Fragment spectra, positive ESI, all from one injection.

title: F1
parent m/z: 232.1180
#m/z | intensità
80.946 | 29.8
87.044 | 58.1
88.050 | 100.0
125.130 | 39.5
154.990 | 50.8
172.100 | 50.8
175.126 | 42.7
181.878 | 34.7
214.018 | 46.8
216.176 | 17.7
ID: Tentative composition C10H18NO5+. This ion alone may not settle the call. Some main peaks are unassigned, so the spectrum may be mixed. It comes off at 424 s.

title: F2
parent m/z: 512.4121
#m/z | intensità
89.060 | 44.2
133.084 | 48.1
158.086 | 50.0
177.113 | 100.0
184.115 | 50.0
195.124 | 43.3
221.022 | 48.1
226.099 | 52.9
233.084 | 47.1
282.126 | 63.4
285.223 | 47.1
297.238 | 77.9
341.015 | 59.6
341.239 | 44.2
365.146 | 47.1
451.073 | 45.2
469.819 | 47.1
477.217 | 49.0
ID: Tentative composition C26H58NO8+. A better scan would help confirm this. Some main peaks are unassigned, so the spectrum may be mixed. It comes off at 415 s.

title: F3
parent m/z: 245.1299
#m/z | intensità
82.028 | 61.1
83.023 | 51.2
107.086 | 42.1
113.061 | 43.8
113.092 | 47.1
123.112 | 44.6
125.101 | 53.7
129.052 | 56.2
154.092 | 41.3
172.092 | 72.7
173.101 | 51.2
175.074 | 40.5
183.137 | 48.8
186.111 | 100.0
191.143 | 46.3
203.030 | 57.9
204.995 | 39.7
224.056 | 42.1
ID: By mass alone: 113.061 C6H9O2+, 107.086 C8H11+, 83.023 C3H3N2O+. No formula scored well. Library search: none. It comes off at 174 s.

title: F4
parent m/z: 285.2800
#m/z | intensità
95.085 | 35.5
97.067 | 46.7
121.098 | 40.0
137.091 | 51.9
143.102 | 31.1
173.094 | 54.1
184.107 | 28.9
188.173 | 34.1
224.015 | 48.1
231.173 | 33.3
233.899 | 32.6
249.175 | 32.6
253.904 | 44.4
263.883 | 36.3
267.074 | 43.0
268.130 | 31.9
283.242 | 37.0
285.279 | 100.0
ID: Tentative composition C18H37O2+. A better scan would help confirm this. Some main peaks are unassigned, so the spectrum may be mixed. It comes off at 466 s.

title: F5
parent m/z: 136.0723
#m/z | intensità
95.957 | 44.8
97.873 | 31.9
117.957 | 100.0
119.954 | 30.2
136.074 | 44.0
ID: Tentative composition C6H11NNaO+. This ion alone may not settle the call. Some main peaks are unassigned, so the spectrum may be mixed. It comes off at 506 s.

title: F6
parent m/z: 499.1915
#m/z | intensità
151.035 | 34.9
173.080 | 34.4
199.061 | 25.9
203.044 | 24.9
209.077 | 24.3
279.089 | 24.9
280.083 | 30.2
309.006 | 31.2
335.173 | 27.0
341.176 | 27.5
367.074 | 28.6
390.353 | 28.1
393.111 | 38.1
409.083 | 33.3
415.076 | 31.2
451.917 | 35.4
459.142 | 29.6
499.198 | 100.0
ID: Tentative composition C25H32NaO9+. This ion alone may not settle the call. Some main peaks are unassigned, so the spectrum may be mixed. It comes off at 199 s.

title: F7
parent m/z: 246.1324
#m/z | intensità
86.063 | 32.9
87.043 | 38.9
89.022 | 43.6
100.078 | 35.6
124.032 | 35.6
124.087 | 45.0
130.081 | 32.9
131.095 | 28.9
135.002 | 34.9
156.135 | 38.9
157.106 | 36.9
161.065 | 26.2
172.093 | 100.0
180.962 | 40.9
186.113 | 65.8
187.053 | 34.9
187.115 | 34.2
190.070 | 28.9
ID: Tentative composition C11H20NO5+. This ion alone may not settle the call. It comes off at 531 s.

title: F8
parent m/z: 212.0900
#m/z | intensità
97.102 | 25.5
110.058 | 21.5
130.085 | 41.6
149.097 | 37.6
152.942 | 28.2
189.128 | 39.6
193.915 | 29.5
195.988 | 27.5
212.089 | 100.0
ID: Tentative composition C8H15NNaO4+. This ion alone may not settle the call. It comes off at 342 s.

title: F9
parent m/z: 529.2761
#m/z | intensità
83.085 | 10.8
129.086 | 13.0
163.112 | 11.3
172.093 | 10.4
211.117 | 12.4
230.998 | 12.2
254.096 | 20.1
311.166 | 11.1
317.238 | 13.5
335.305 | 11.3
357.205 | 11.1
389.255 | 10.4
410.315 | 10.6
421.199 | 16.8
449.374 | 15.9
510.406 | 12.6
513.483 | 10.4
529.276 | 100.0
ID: By mass alone: 83.085 C6H11+. No formula scored well. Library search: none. It comes off at 476 s.

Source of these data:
Source: Homo sapiens
MS platform: maXis
Run details: method: C18 positive ESI, maXis Q-TOF; time: week 0; material: skin swab, Foot; treatment: personal products before study; clinical group: healthy
Title: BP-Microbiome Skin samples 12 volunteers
